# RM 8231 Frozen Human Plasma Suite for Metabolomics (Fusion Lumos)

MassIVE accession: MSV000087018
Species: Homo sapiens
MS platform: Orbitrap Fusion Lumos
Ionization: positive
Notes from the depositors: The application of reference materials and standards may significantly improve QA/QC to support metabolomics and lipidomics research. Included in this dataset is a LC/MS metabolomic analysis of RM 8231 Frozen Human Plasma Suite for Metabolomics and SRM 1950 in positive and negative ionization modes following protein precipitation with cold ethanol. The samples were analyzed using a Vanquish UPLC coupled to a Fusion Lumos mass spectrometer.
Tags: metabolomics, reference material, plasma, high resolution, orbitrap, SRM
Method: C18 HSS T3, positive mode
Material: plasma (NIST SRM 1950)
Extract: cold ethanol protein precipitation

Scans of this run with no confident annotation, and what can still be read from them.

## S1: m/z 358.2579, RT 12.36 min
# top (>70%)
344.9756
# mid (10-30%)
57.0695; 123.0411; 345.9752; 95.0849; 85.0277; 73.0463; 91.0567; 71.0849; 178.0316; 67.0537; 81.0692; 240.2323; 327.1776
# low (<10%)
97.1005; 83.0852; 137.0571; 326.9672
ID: Ion formula C19H36NO5+; adduct and structure open. This scan alone may not settle the call. Some main peaks are unassigned, so the spectrum may be mixed.

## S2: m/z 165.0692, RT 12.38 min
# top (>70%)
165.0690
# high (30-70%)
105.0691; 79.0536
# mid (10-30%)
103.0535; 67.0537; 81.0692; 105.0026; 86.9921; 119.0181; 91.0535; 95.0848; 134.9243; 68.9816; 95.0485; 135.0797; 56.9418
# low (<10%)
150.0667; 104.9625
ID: Best ion formula, uncertain: C13H9+.

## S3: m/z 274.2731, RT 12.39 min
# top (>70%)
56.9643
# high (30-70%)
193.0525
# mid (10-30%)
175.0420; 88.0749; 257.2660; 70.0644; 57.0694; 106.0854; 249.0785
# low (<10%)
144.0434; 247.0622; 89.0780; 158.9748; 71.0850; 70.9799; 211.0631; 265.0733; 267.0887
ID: Best ion formula, uncertain: C16H36NO2+. Some main peaks are unassigned, so the spectrum may be mixed.

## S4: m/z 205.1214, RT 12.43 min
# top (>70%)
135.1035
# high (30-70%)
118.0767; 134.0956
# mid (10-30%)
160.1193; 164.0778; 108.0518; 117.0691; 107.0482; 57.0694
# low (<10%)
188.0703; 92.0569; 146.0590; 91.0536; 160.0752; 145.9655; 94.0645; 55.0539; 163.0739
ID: Best ion formula, uncertain: C13H17O2+. May be an in-source fragment. Some main peaks are unassigned, so the spectrum may be mixed.

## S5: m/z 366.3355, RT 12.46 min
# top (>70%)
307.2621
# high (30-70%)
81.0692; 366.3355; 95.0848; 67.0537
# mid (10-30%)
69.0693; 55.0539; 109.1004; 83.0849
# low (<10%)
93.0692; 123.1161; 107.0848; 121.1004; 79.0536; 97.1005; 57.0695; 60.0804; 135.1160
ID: A weak lead: FA 18:2 ester of choline, C23H44NO2, [M]+.
Peaks:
  m/z 366.3355 C23H44NO2+ (precursor)
  m/z 307.2621 C20H35O2+ (C3H9N lost)
  m/z 123.1161 C9H15+
  m/z 121.1004 C9H13+
  m/z 109.1004 C8H13+
  m/z 107.0848 C8H11+
  m/z 95.0848 C7H11+
  m/z 93.0692 C7H9+
  m/z 83.0849 C6H11+
  m/z 81.0692 C6H9+
  m/z 79.0536 C6H7+
  m/z 69.0693 C5H9+
  m/z 67.0537 C5H7+
  m/z 55.0539 C4H7+

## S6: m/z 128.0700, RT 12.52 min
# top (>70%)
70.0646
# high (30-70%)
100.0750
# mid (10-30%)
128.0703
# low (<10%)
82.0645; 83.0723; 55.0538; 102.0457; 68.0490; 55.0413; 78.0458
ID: Losses from the precursor: CO to 100.0750. Tentative formulas, best first: C6H10NO2+ (94% of fragment height). Top candidate: [M+H]+ of C6H9NO2. Assuming C6H10NO2+: peaks explained: 100.0750 C5H10NO+, 82.0645 C5H8N+, 70.0646 C4H8N+, 55.0538 C4H7+. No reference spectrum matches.

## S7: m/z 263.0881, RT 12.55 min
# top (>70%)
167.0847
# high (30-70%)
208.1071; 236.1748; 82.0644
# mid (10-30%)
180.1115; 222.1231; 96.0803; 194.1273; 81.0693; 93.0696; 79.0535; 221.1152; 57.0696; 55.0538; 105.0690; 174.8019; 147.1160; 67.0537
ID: Ion formula C12H16NaO5+; adduct and structure open. This scan alone may not settle the call.

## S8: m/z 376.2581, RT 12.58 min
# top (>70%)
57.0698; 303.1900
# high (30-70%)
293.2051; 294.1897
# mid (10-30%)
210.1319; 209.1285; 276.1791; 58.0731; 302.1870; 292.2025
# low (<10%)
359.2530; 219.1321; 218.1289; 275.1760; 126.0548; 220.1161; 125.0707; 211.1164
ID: [M+H]+ of C21H33N3O3; best candidate, uncertain: CC(C)(C)C(=O)Nc1cc(NC(=O)C(C)(C)C)cc(NC(=O)C(C)(C)C)c1. Some main peaks are unassigned, so the spectrum may be mixed.

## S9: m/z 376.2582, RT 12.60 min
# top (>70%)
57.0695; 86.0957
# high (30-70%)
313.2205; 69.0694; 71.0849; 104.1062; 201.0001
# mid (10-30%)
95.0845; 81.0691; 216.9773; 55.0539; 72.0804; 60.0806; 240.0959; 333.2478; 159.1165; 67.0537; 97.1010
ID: Likely formula C21H33N3O3 ([M+H]+, ion C21H34N3O3+). This scan alone may not settle the call.
Peaks:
  m/z 159.1165 C12H15+
  m/z 104.1062 C5H14NO+
  m/z 97.1010 C7H13+
  m/z 95.0845 C7H11+
  m/z 86.0957 C5H12N+
  m/z 81.0691 C6H9+
  m/z 72.0804 C4H10N+
  m/z 71.0849 C5H11+
  m/z 69.0694 C5H9+
  m/z 67.0537 C5H7+
  m/z 60.0806 C3H10N+
  m/z 57.0695 C4H9+
  m/z 55.0539 C4H7+
Ranked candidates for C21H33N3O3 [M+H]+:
  CC(C)(C)C(=O)Nc1cc(NC(=O)C(C)(C)C)cc(NC(=O)C(C)(C)C)c1 (0.42)
  CC(C)(C)C(=O)Nc1ccc(NC(=O)C(C)(C)C)c(NC(=O)C(C)(C)C)c1 (0.05)
  CC(C)(C)C(=O)Nc1cccc(NC(=O)C(C)(C)C)c1NC(=O)C(C)(C)C (0.04)
  CC(C)CC(=O)Nc1cc(NC(=O)C(C)(C)C)cc(NC(=O)C(C)(C)C)c1 (0.04)
  N-[3,5-bis(2-methylbutanoylamino)phenyl]-2-methylbutanamide, CCC(C)C(=O)Nc1cc(NC(=O)C(C)CC)cc(NC(=O)C(C)CC)c1 (0.03)
  other (0.42)

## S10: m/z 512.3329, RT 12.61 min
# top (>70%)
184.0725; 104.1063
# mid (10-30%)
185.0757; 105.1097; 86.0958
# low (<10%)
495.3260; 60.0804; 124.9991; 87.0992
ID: A weak lead: LPC 16:0;O, C24H50NO8P, [M+H]+.
Peaks:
  m/z 184.0725 C5H15NO4P+
  m/z 124.9991 C2H6O4P+
  m/z 104.1063 C5H14NO+
  m/z 86.0958 C5H12N+
  m/z 60.0804 C3H10N+

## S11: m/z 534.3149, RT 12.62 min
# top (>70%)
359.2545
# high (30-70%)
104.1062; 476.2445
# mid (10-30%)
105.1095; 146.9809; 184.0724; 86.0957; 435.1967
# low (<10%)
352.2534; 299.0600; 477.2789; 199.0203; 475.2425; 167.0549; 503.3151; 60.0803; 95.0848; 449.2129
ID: A weak lead: LPC 16:0;O, C24H50NO8P, [M+Na]+.
Peaks:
  m/z 359.2545 C23H35O3+
  m/z 146.9809 C2H5NaO4P+
  m/z 104.1062 C5H14NO+
  m/z 95.0848 C7H11+
  m/z 86.0957 C5H12N+
  m/z 60.0803 C3H10N+

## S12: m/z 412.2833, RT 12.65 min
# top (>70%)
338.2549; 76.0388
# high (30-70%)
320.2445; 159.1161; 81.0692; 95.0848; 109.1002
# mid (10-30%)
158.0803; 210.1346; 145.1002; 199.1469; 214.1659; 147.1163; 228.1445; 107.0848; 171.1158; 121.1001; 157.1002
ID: Ion formula C26H38NO3+; adduct and structure open. Another ion of the same compound would help confirm this.
Peaks:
  m/z 199.1469 C15H19+
  m/z 171.1158 C13H15+
  m/z 159.1161 C12H15+
  m/z 158.0803 C7H12NO3+
  m/z 157.1002 C12H13+
  m/z 147.1163 C11H15+
  m/z 145.1002 C11H13+
  m/z 121.1001 C9H13+
  m/z 109.1002 C8H13+
  m/z 107.0848 C8H11+
  m/z 95.0848 C7H11+
  m/z 81.0692 C6H9+
  m/z 76.0388 C2H6NO2+

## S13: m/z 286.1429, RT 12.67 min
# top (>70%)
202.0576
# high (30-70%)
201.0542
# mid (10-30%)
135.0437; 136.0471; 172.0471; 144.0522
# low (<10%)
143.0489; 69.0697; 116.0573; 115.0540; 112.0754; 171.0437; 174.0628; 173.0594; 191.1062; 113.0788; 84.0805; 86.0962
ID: Ion formula C17H20NO3+; adduct and structure open. Some main peaks are unassigned, so the spectrum may be mixed.

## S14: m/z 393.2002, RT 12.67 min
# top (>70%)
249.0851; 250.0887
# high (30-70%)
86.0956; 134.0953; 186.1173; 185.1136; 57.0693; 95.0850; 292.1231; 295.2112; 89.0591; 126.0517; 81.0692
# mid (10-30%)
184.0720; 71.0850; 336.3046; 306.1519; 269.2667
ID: Fragments with one fitting formula: 134.0953 C9H12N+, 95.0850 C7H11+, 89.0591 C4H9O2+, 86.0956 C5H12N+, 81.0692 C6H9+, 71.0850 C5H11+, 57.0693 C4H9+. Often a marker: 89.0591 (polyethylene glycol unit); isomers are possible. No confident formula. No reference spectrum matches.

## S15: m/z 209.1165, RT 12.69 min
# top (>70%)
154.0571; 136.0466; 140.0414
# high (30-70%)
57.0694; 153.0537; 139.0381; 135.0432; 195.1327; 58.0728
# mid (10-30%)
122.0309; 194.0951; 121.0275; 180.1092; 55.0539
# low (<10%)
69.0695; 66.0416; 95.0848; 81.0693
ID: Best ion formula, uncertain: C12H17O3+. Some main peaks are unassigned, so the spectrum may be mixed.

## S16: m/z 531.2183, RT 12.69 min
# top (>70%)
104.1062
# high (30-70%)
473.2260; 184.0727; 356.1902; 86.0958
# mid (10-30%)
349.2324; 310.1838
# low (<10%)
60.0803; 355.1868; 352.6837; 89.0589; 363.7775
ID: Fragments with one fitting formula: 104.1062 C5H14NO+, 89.0589 C4H9O2+, 86.0958 C5H12N+, 60.0803 C3H10N+. Often a marker: 104.1062 (choline); isomers are possible. No confident formula. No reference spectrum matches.

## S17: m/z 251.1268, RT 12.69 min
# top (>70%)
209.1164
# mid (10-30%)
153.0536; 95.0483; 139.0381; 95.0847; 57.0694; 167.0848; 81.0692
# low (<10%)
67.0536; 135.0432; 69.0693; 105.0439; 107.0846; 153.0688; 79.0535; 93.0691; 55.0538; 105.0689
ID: Likely formula C14H18O4 ([M+H]+, ion C14H19O4+).
Peaks:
  m/z 209.1164 C12H17O3+ (C2H2O lost)
  m/z 167.0848 C13H11+ (CH8O4 lost)
  m/z 153.0688 C12H9+ (C2H10O4 lost)
  m/z 153.0536 C8H9O3+ (C6H10O lost)
  m/z 139.0381 C7H7O3+
  m/z 135.0432 C8H7O2+
  m/z 107.0846 C8H11+
  m/z 105.0689 C8H9+
  m/z 95.0847 C7H11+
  m/z 95.0483 C6H7O+
  m/z 93.0691 C7H9+
  m/z 81.0692 C6H9+
  m/z 79.0535 C6H7+
  m/z 69.0693 C5H9+
  m/z 67.0536 C5H7+
  m/z 57.0694 C4H9+
  m/z 55.0538 C4H7+
Ranked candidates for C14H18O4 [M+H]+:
  4-acetyloxy-3-(3-methylbutyl)benzoic acid, CC(=O)Oc1ccc(C(=O)O)cc1CCC(C)C (0.24)
  other (0.76)

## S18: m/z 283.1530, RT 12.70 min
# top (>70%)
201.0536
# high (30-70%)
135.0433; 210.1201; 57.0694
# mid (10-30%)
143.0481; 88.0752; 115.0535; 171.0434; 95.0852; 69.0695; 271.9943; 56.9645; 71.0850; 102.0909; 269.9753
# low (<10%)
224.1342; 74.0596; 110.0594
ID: Best ion formula, uncertain: C15H23O5+. Some main peaks are unassigned, so the spectrum may be mixed.

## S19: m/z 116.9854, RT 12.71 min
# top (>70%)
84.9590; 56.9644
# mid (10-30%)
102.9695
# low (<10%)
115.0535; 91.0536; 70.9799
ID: Likely inorganic or metal-containing ion.

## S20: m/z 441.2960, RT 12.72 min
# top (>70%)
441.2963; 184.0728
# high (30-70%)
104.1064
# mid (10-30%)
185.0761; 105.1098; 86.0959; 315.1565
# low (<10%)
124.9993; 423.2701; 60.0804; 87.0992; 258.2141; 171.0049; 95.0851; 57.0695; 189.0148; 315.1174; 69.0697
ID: Fragments with one fitting formula: 104.1064 C5H14NO+, 86.0959 C5H12N+, 60.0804 C3H10N+. Often a marker: 104.1064 (choline); isomers are possible. No confident formula. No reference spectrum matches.

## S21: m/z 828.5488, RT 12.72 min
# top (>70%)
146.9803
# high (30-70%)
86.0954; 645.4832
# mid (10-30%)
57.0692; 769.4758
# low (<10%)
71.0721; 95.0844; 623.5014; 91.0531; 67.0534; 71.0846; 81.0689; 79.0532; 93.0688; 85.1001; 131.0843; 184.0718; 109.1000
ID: Likely formula C46H80NO8P ([M+Na]+, ion C46H80NNaO8P+). Class: Glycerophospholipids.
Peaks:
  m/z 645.4832 C43H65O4+
  m/z 146.9803 C2H5NaO4P+
  m/z 131.0843 C10H11+
  m/z 109.1000 C8H13+
  m/z 95.0844 C7H11+
  m/z 93.0688 C7H9+
  m/z 91.0531 C7H7+
  m/z 86.0954 C5H12N+
  m/z 85.1001 C6H13+
  m/z 81.0689 C6H9+
  m/z 79.0532 C6H7+
  m/z 71.0846 C5H11+
  m/z 67.0534 C5H7+
  m/z 57.0692 C4H9+

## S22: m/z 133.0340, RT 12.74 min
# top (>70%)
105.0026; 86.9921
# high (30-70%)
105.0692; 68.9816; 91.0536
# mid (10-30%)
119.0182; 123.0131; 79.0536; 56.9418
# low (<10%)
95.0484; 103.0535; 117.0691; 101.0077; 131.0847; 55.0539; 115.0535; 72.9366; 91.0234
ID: Likely magnesium adduct ion: MgC3H9O4+.

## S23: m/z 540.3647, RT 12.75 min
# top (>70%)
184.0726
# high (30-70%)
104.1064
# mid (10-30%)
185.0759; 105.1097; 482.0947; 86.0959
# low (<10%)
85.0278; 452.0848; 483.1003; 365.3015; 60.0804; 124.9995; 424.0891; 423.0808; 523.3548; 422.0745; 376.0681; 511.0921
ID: A weak lead: LPC 18:0;O, C26H54NO8P, [M+H]+.
Peaks:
  m/z 365.3015 C23H41O3+
  m/z 184.0726 C5H15NO4P+
  m/z 124.9995 C2H6O4P+
  m/z 104.1064 C5H14NO+
  m/z 86.0959 C5H12N+
  m/z 85.0278 C4H5O2+
  m/z 60.0804 C3H10N+

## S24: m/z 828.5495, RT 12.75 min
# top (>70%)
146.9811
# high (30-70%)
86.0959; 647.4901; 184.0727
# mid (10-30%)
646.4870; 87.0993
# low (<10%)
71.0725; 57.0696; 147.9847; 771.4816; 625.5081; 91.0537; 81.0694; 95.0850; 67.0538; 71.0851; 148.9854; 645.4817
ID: Likely formula C46H80NO8P ([M+Na]+, ion C46H80NNaO8P+). Class: Glycerophospholipids.
Peaks:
  m/z 146.9811 C2H5NaO4P+
  m/z 95.0850 C7H11+
  m/z 91.0537 C7H7+
  m/z 86.0959 C5H12N+
  m/z 81.0694 C6H9+
  m/z 71.0851 C5H11+
  m/z 67.0538 C5H7+
  m/z 57.0696 C4H9+

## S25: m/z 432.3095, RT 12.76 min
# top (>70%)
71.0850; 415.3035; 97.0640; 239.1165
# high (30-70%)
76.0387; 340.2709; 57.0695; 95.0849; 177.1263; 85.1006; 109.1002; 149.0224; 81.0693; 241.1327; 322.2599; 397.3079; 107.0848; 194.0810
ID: Best ion formula, uncertain: C26H42NO4+.
Peaks:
  m/z 177.1263 C12H17O+
  m/z 149.0224 C8H5O3+
  m/z 109.1002 C8H13+
  m/z 107.0848 C8H11+
  m/z 97.0640 C6H9O+
  m/z 95.0849 C7H11+
  m/z 85.1006 C6H13+
  m/z 81.0693 C6H9+
  m/z 76.0387 C2H6NO2+
  m/z 71.0850 C5H11+
  m/z 57.0695 C4H9+
